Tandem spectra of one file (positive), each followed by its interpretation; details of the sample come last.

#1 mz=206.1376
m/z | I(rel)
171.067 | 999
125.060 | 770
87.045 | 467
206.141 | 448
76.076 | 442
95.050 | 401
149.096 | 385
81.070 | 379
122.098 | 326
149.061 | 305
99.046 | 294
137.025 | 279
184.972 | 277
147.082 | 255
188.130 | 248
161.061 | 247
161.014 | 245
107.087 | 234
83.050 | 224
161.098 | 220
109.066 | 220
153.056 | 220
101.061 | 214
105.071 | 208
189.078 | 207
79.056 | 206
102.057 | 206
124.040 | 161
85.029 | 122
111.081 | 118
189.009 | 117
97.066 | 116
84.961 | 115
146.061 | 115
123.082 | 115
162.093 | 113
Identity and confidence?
Composition C9H20NO4+; not identified further. This scan alone may not settle the call. It comes off at 41 s.

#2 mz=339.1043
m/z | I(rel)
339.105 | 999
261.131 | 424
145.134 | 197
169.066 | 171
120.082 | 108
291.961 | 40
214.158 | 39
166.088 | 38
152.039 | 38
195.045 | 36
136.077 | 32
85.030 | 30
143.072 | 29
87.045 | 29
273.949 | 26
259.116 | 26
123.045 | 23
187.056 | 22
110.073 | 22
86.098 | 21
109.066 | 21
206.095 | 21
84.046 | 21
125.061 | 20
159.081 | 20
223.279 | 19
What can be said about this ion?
Low-mass fragments fit 136.077 C8H10NO+, 86.098 C5H12N+. No confident formula. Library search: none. It comes off at 36 s.

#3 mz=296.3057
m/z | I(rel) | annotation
296.306 | 999 | C18H38N3+ (precursor)
140.143 | 921 | C9H18N+
183.188 | 111 | 
85.029 | 105 | 
141.147 | 92 | 
145.049 | 86 | 
217.108 | 77 | 
215.004 | 75 | 
87.045 | 73 | 
123.046 | 67 | 
89.061 | 48 | 
103.040 | 28 | 
99.045 | 27 | 
101.061 | 26 | 
107.051 | 25 | 
116.072 | 23 | 
166.074 | 23 | 
84.082 | 22 | 
280.122 | 22 | 
127.040 | 22 | 
167.071 | 21 | 
88.040 | 21 | 
81.071 | 20 | 
97.030 | 20 | 
126.023 | 19 | 
213.024 | 19 | 
184.191 | 18 | 
119.072 | 18 | 
165.056 | 17 | 
252.146 | 17 | 
100.077 | 17 | 
112.088 | 17 | 
93.070 | 17 | 
97.066 | 15 | 
273.009 | 15 | 
229.018 | 15 | 
Which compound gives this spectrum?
Composition C18H38N3+; not identified further. This scan alone may not settle the call. It comes off at 40 s.

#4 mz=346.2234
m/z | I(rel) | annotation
102.092 | 999 | C5H12NO+
346.222 | 538 | C17H32NO6+ (precursor)
303.108 | 309 | 
123.117 | 197 | C9H15+
216.088 | 160 | 
246.134 | 93 | C11H20NO5+
203.096 | 69 | 
103.096 | 66 | 
145.050 | 65 | C6H9O4+
259.083 | 64 | 
188.084 | 59 | 
81.071 | 59 | 
84.082 | 55 | 
214.064 | 54 | 
176.085 | 54 | 
86.098 | 47 | 
277.097 | 44 | 
184.173 | 38 | 
179.084 | 37 | 
231.088 | 22 | 
99.045 | 21 | 
173.131 | 20 | 
124.121 | 20 | 
128.108 | 20 | 
113.072 | 19 | 
206.105 | 18 | 
123.045 | 17 | 
200.105 | 16 | 
156.079 | 15 | 
201.125 | 15 | 
217.028 | 15 | 
176.070 | 14 | 
312.078 | 13 | 
304.100 | 13 | 
162.078 | 13 | 
211.078 | 12 | 
What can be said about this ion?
Best ion formula, uncertain: C17H32NO6+. This scan alone may not settle the call. It comes off at 35 s.
Structure candidates for C17H31NO6 [M+H]+, most likely first: CC1(C)CC(OC(=O)CCC(=O)OCCO)CC(C)(C)N1CCO (in silico), p=0.09; CC1(C)CC(OCCOC(=O)CCC(=O)O)CC(C)(C)N1CCO (in silico), p=0.03; other, p=0.88

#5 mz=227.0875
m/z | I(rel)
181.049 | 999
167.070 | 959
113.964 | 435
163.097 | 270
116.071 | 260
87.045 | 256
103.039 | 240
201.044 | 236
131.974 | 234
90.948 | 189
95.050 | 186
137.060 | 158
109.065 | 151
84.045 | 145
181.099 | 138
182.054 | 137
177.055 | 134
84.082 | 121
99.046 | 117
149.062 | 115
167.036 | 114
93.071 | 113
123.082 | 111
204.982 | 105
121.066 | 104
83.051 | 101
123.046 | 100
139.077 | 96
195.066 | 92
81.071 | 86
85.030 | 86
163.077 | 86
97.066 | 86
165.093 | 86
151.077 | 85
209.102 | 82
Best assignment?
Low-mass fragments fit 103.039 C4H7O3+, 95.050 C6H7O+. No confident formula. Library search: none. It comes off at 37 s.

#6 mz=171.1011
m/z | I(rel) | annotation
148.977 | 999 | 
95.050 | 961 | C6H7O+ (C3H8O2 lost)
125.060 | 875 | C7H9O2+ (C2H6O lost)
111.081 | 858 | C7H11O+ (C2H4O2 lost)
153.091 | 793 | C9H13O2+ (H2O lost)
89.071 | 755 | 
111.044 | 637 | C6H7O2+ (C3H8O lost)
99.081 | 631 | C6H11O+ (C3H4O2 lost)
109.065 | 592 | C7H9O+ (C2H6O2 lost)
81.070 | 560 | C6H9+ (C3H6O3 lost)
139.039 | 513 | 
97.065 | 478 | C6H9O+ (C3H6O2 lost)
127.075 | 424 | C7H11O2+ (C2H4O lost)
155.070 | 380 | C8H11O3+ (CH4 lost)
83.051 | 373 | 
130.966 | 317 | 
79.055 | 282 | C6H7+ (C3H8O3 lost)
83.086 | 280 | C6H11+ (C3H4O3 lost)
113.060 | 278 | C6H9O2+ (C3H6O lost)
93.070 | 273 | C7H9+ (C2H6O3 lost)
99.044 | 261 | C5H7O2+ (C4H8O lost)
154.088 | 222 | 
125.961 | 209 | 
125.096 | 191 | C8H13O+ (CH2O2 lost)
149.941 | 181 | 
107.049 | 172 | C7H7O+ (C2H8O2 lost)
155.107 | 166 | 
107.952 | 166 | 
107.086 | 158 | C8H11+ (CH2O2 + H2O lost)
153.055 | 157 | 
85.065 | 156 | C5H9O+ (C4H6O2 lost)
89.940 | 137 | 
137.060 | 137 | C8H9O2+ (CH6O lost)
85.029 | 136 | C4H5O2+ (C5H10O lost)
81.034 | 117 | C5H5O+ (C4H10O2 lost)
113.964 | 114 | 
Best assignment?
C9H15O3+; most likely C9H14O3 as [M+H]+. No structure assigned. It comes off at 39 s.

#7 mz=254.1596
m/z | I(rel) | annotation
209.102 | 999 | C8H17O6+ (C2H7N lost)
163.096 | 792 | C7H15O4+ (C3H9NO2 lost)
87.045 | 504 | C4H7O2+
103.039 | 329 | C4H7O3+
191.092 | 293 | C8H15O5+ (C2H9NO lost)
89.060 | 234 | C4H9O2+
133.086 | 135 | 
254.164 | 135 | 
165.089 | 121 | 
113.964 | 118 | 
95.051 | 109 | 
230.999 | 87 | 
210.109 | 83 | 
237.079 | 83 | 
88.041 | 83 | 
103.077 | 81 | 
162.093 | 81 | 
164.102 | 78 | 
99.045 | 73 | 
107.072 | 72 | 
187.008 | 65 | 
81.071 | 64 | 
239.151 | 63 | 
187.029 | 38 | 
84.961 | 38 | 
226.109 | 36 | 
233.035 | 35 | 
249.008 | 35 | 
190.089 | 34 | 
93.071 | 34 | 
97.066 | 34 | 
121.066 | 34 | 
215.040 | 33 | 
90.949 | 32 | 
119.087 | 32 | 
123.082 | 31 | 
What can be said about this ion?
C10H24NO6+; most likely C10H20O6 as [M+NH4]+. No structure assigned. It comes off at 39 s.

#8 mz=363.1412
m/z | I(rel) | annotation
167.070 | 999 | C9H11O3+
89.060 | 429 | C4H9O2+
133.086 | 302 | 
239.149 | 265 | C10H23O6+
125.001 | 111 | 
168.076 | 70 | 
363.145 | 67 | C12H28O10P+ (precursor)
85.030 | 63 | 
102.093 | 36 | 
284.210 | 34 | 
123.045 | 31 | 
86.098 | 29 | 
169.028 | 25 | 
195.125 | 24 | 
98.985 | 24 | 
240.184 | 22 | 
303.089 | 22 | 
203.055 | 21 | 
283.118 | 21 | 
127.040 | 20 | 
134.090 | 20 | 
201.125 | 20 | 
139.039 | 18 | 
151.041 | 18 | 
318.984 | 18 | 
281.153 | 17 | 
177.114 | 17 | 
240.158 | 16 | 
120.083 | 16 | 
177.802 | 16 | 
87.045 | 15 | 
116.072 | 15 | 
213.055 | 15 | 
97.078 | 14 | 
252.011 | 14 | 
Annotation?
C12H28O10P+; most likely C12H27O10P as [M+H]+. No structure assigned. It comes off at 36 s.
Structure candidates for C12H27O10P [M+H]+, most likely first: hexaethylene glycol monophosphate, O=P(O)(O)OCCOCCOCCOCCOCCOCCO, p=0.45; bis[2-[2-(2-hydroxyethoxy)ethoxy]ethyl] hydrogen phosphate, O=P(O)(OCCOCCOCCO)OCCOCCOCCO, p=0.04; other, p=0.51

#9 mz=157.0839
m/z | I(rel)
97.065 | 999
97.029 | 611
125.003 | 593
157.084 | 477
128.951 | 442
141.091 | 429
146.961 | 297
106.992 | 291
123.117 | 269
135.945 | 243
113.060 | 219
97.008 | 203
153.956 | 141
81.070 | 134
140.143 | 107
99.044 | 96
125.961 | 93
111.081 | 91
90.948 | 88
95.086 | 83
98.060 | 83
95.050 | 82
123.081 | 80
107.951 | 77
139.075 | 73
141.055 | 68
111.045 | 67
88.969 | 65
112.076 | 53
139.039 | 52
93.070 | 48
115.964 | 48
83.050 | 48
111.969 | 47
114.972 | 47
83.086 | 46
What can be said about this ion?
Best ion formula, uncertain: C6H14NaO3+. This spectrum alone may not be enough to confirm it. Some main peaks are unassigned, so the spectrum may be mixed. It comes off at 42 s.

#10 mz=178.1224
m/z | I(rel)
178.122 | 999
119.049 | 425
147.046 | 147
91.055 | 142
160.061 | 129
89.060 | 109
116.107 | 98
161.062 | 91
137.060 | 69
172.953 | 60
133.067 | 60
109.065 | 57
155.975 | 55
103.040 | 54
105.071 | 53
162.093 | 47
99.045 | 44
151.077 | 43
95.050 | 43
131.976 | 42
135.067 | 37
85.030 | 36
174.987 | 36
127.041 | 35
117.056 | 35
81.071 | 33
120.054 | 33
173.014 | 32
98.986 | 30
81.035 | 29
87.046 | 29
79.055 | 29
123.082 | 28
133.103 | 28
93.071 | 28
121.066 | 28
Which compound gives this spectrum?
Composition C11H16NO+; not identified further. It comes off at 35 s.

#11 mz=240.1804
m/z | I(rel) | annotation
195.123 | 999 | C8H19O5+ (C2H7N lost)
89.060 | 429 | C4H9O2+
133.086 | 271 | 
196.126 | 116 | 
177.112 | 65 | C8H17O4+ (C2H9NO lost)
107.071 | 53 | C4H11O3+ from *OCCOCCO
103.039 | 50 | C4H7O3+
151.096 | 45 | C6H15O4+ from *OCCOCCOCCO
90.063 | 22 | 
134.089 | 20 | 
240.180 | 19 | C10H26NO5+ (precursor)
Identity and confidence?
[M+NH4]+ of C10H22O5, probably 3,6,9,12-Tetraoxatetradecan-1-ol, CCOCCOCCOCCOCCO. It comes off at 39 s.
Structure candidates for C10H22O5 [M+NH4]+, most likely first: 3,6,9,12-Tetraoxatetradecan-1-ol, CCOCCOCCOCCOCCO, p=0.73; other, p=0.27

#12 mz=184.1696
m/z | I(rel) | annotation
102.092 | 999 | C5H12NO+ (C6H10 lost)
184.170 | 194 | C11H22NO+ (precursor)
103.095 | 66 | 
125.060 | 37 | 
153.054 | 31 | 
84.081 | 28 | 
121.065 | 25 | 
117.980 | 24 | 
139.075 | 18 | 
97.065 | 17 | 
95.050 | 17 | 
98.060 | 16 | 
93.070 | 16 | 
79.055 | 15 | 
109.065 | 14 | 
166.086 | 14 | 
149.060 | 14 | 
116.972 | 14 | 
113.964 | 13 | 
85.029 | 13 | 
167.070 | 13 | 
111.081 | 12 | 
140.070 | 10 | 
What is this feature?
C11H22NO+; most likely C11H21NO as [M+H]+. No structure assigned. It comes off at 40 s.

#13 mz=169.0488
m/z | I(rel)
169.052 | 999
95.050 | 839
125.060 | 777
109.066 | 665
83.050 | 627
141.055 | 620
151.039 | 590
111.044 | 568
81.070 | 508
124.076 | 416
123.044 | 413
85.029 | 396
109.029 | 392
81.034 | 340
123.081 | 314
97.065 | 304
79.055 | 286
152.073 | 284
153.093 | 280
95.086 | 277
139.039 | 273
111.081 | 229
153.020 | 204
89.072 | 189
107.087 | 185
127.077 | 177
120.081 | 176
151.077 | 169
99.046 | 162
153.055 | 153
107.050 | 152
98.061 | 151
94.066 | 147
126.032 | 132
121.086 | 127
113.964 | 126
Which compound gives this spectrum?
Precursor loses CO to 141.055, CO2 to 125.060, C2H2O3 to 95.050, C3H2O3 to 83.050. Low-mass fragments fit 123.044 C7H7O2+, 109.029 C6H5O2+, 107.050 C7H7O+, 97.065 C6H9O+, 95.050 C6H7O+, 89.072 C3H9N2O+, 85.029 C4H5O2+, 83.050 C5H7O+, 81.070 C6H9+, 81.034 C5H5O+, 79.055 C6H7+. No confident formula. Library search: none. It comes off at 35 s.

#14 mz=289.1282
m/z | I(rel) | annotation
289.129 | 999 | C14H17N4O3+ (precursor)
230.081 | 647 | C13H12NO3+ (CH5N3 lost)
139.039 | 258 | C7H7O3+
123.044 | 186 | C7H7O2+
135.046 | 179 | 
212.071 | 156 | C13H10NO2+ (CH7N3O lost)
102.092 | 154 | C5H12NO+
231.085 | 144 | 
176.121 | 138 | C12H16O+•
271.119 | 133 | C14H15N4O2+ (H2O lost)
86.097 | 128 | C5H12N+
127.040 | 107 | C6H7O3+
151.039 | 93 | C8H7O3+
173.083 | 85 | C9H9N4+
171.104 | 77 | 
132.031 | 72 | 
111.046 | 72 | 
99.046 | 66 | 
217.108 | 52 | C11H13N4O+ (C3H4O2 lost)
165.056 | 51 | 
81.071 | 50 | C6H9+
256.943 | 49 | 
245.101 | 49 | 
173.131 | 48 | 
146.119 | 47 | 
85.066 | 43 | 
97.006 | 41 | 
230.061 | 40 | 
85.030 | 40 | 
267.885 | 35 | 
97.030 | 31 | 
109.066 | 30 | C7H9O+
163.041 | 29 | 
272.107 | 28 | 
95.050 | 28 | C6H7O+
114.056 | 26 | 
Which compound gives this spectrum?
C14H17N4O3+; most likely C14H16N4O3 as [M+H]+. No structure assigned. It comes off at 36 s.

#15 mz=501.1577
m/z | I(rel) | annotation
501.158 | 999 | C20H30NaO13+ (precursor)
317.084 | 174 | C11H18NaO9+
137.060 | 132 | C8H9O2+
206.057 | 30 | C11H10O4+•
369.118 | 21 | 
318.090 | 18 | 
341.088 | 18 | C15H17O9+
344.245 | 15 | 
222.182 | 13 | 
231.087 | 13 | C10H15O6+
116.938 | 13 | 
What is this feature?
Best ion formula, uncertain: C20H30NaO13+. It comes off at 40 s.
Structure candidates for C20H30O13 [M+Na]+, most likely first: Kelampayoside A, COc1cc(OC2OC(COC3OCC(O)(CO)C3O)C(O)C(O)C2O)cc(OC)c1OC, p=0.19; other, p=0.81

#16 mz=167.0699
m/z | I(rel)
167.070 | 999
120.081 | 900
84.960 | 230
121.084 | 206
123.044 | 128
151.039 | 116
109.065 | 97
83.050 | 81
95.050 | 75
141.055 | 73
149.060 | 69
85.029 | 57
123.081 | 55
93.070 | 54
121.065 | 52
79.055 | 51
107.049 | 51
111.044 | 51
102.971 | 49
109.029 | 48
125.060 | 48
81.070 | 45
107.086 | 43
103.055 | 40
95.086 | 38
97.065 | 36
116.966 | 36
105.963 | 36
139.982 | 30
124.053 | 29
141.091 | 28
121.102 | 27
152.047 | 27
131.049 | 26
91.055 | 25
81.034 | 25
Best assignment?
Low-mass fragments fit 123.044 C7H7O2+, 121.065 C8H9O+, 111.044 C6H7O2+, 109.065 C7H9O+, 109.029 C6H5O2+, 95.050 C6H7O+, 93.070 C7H9+, 85.029 C4H5O2+, 83.050 C5H7O+, 81.070 C6H9+, 79.055 C6H7+. No confident formula. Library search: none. It comes off at 39 s.

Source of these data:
Source given for the study: environmental samples
MS platform: Q Exactive
Study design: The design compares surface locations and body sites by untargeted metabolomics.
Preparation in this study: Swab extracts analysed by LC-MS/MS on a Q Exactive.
Material: car surface swab
Area: driver
Study: MS Human habitat Group 3
Repository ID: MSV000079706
